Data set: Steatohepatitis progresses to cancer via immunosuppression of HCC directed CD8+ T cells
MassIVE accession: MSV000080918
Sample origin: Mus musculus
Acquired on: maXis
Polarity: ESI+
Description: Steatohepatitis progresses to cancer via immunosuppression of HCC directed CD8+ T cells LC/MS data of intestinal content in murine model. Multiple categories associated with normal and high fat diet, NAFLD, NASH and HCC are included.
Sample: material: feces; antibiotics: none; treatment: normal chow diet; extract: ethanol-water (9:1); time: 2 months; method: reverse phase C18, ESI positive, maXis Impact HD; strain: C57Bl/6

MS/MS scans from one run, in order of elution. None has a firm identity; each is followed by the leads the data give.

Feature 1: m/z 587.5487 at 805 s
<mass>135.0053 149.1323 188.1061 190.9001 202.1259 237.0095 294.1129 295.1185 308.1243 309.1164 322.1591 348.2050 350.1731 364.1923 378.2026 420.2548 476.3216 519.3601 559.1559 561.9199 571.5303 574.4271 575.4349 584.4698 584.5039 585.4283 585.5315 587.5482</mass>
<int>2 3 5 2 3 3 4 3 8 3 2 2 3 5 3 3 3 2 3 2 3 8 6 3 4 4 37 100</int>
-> Composition C36H72N2NaO2+; not identified further. Another ion of the same compound would help confirm this.

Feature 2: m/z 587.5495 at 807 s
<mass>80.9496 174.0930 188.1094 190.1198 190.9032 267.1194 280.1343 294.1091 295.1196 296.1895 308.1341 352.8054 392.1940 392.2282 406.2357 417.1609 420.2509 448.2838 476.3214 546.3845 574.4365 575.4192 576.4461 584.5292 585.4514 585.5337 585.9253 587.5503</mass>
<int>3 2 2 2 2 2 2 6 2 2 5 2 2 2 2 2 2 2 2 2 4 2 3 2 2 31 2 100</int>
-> Composition C36H72N2NaO2+; not identified further. Another ion of the same compound would help confirm this.

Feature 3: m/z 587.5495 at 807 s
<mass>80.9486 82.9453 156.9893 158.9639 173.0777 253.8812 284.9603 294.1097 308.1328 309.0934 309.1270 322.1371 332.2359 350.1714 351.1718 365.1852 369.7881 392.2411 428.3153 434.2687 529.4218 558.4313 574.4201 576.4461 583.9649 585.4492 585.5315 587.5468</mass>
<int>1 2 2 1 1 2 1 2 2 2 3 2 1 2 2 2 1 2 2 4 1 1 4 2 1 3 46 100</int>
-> Composition C36H72N2NaO2+; not identified further. Another ion of the same compound would help confirm this.

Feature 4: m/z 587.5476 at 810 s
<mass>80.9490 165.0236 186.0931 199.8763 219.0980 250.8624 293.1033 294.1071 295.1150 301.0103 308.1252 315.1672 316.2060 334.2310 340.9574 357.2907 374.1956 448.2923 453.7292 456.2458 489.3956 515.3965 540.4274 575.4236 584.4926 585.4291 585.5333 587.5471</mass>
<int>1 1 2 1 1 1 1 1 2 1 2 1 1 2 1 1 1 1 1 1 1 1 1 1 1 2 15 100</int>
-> Composition C36H72N2NaO2+; not identified further. Another ion of the same compound would help confirm this.

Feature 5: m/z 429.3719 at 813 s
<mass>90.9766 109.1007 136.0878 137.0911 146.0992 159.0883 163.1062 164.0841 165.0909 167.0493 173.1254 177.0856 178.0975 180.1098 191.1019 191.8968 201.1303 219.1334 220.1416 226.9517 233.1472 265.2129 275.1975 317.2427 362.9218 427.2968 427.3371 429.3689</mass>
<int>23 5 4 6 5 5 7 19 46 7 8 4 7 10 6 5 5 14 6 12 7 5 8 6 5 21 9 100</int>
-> Ion formula probably C29H49O2+.

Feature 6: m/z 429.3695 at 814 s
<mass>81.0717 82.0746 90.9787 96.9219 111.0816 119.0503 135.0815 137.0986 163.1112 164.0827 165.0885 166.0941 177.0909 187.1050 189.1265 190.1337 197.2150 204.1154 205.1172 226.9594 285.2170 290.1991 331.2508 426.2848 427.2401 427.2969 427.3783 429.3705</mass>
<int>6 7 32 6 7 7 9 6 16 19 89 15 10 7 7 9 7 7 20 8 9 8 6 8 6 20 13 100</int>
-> Composition C29H49O2+; not identified further. A better scan would help confirm this. Much of the strong signal is not assigned to this ion.

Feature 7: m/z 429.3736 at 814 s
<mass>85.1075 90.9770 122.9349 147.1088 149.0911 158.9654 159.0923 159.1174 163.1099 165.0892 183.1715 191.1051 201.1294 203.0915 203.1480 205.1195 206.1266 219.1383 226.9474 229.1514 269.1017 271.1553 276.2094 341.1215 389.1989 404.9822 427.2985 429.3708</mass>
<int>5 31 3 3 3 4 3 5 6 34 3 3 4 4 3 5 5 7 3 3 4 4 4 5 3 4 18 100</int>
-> Ion formula probably C29H49O2+.

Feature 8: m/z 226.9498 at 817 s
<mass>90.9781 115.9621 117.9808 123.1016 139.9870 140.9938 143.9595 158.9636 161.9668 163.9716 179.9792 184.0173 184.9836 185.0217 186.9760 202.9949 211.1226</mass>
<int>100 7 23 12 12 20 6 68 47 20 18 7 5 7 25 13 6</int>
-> Likely inorganic or metal-containing ion. Confidence 0.80.

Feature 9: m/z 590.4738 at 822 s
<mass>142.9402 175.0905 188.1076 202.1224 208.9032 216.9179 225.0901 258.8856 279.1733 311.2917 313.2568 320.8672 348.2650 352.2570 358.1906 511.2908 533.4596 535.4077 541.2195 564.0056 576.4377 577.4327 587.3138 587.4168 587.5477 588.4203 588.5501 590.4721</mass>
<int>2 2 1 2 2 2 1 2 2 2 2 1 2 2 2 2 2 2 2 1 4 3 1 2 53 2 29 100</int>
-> Composition C34H65NNaO5+; not identified further. Another ion of the same compound would help confirm this.

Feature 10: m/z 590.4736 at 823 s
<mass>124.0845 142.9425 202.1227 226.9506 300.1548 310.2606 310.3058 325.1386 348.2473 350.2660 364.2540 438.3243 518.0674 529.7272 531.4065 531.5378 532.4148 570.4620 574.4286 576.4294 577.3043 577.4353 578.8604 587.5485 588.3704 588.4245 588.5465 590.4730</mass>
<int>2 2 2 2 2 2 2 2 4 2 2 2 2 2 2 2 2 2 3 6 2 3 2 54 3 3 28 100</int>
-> Composition C34H65NNaO5+; not identified further. Another ion of the same compound would help confirm this.

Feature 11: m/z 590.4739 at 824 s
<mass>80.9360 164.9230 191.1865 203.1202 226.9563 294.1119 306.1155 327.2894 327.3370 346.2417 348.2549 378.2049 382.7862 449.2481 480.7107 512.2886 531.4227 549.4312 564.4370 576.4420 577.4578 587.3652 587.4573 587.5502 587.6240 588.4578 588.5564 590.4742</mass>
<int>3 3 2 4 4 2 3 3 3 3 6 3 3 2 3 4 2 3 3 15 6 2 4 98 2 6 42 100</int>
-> Ion formula probably C34H65NNaO5+. Much of the strong signal is not assigned to this ion.

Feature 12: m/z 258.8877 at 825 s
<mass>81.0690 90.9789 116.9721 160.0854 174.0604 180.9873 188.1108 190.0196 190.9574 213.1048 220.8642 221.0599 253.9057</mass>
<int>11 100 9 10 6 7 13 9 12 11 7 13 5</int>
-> Likely salt cluster ion: CH5O4Cl2Na3K+. A better scan would help confirm this. Confidence 0.94.

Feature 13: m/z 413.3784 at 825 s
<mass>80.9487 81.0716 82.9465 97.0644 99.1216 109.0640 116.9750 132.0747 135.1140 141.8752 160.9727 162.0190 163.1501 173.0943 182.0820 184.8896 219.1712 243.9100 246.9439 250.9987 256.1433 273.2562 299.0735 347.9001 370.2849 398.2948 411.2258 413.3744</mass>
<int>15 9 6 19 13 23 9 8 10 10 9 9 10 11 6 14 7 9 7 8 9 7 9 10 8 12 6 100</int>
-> Ion formula probably C29H49O+.

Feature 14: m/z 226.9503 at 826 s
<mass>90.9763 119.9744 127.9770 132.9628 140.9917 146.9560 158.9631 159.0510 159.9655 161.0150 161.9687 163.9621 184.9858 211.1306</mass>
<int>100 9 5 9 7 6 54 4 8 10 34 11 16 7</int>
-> Likely inorganic or metal-containing ion. Confidence 0.80.

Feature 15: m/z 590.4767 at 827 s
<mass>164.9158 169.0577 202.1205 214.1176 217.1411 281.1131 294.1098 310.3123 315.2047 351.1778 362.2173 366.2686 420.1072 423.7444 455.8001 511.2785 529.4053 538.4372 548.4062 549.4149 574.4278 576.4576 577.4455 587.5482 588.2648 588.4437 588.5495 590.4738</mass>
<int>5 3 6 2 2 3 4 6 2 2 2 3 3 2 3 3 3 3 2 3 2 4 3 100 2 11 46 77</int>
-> Ion formula probably C34H65NNaO5+. Another ion of the same compound would help confirm this. Much of the strong signal is not assigned to this ion.

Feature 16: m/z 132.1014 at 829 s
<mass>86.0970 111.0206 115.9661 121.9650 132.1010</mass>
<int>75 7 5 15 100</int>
<label>"C5H12N+ (CH2O2 lost)" "" "" "" "C6H14NO2+ precursor"</label>
-> [M+H]+ of C6H13NO2; a weak lead is Leucine, CC(C)CC(N)C(=O)O or something close to it. Likely class: Carboxylic acids and derivatives. Confidence 0.62.
Chance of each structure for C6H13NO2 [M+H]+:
Leucine, CC(C)CC(N)C(=O)O, p=62%
Isoleucine, CCC(C)C(N)C(=O)O, p=6%
something else, p=32%

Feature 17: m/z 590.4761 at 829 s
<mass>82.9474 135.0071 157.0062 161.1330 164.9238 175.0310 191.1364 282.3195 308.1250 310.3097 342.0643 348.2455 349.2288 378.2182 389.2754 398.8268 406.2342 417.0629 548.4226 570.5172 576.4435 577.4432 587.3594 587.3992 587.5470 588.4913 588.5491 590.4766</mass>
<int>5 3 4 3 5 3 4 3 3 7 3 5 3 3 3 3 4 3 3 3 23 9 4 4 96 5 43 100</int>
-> Ion formula probably C34H65NNaO5+. Another ion of the same compound would help confirm this. Much of the strong signal is not assigned to this ion.

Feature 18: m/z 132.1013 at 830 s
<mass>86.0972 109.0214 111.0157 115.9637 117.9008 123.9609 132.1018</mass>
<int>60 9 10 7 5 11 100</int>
<label>"C5H12N+ (CH2O2 lost)" "" "" "" "" "" "C6H14NO2+ precursor"</label>
-> [M+H]+ of C6H13NO2; a weak lead is Leucine, CC(C)CC(N)C(=O)O or something close to it. Likely class: Carboxylic acids and derivatives. Confidence 0.53.
Chance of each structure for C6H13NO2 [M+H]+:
Leucine, CC(C)CC(N)C(=O)O, p=53%
Isoleucine, CCC(C)C(N)C(=O)O, p=6%
something else, p=41%

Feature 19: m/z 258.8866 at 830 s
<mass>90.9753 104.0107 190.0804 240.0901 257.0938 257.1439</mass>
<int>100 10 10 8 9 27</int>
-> Likely salt cluster ion: CH5O4Cl2Na3K+. A better scan would help confirm this. Confidence 0.94.
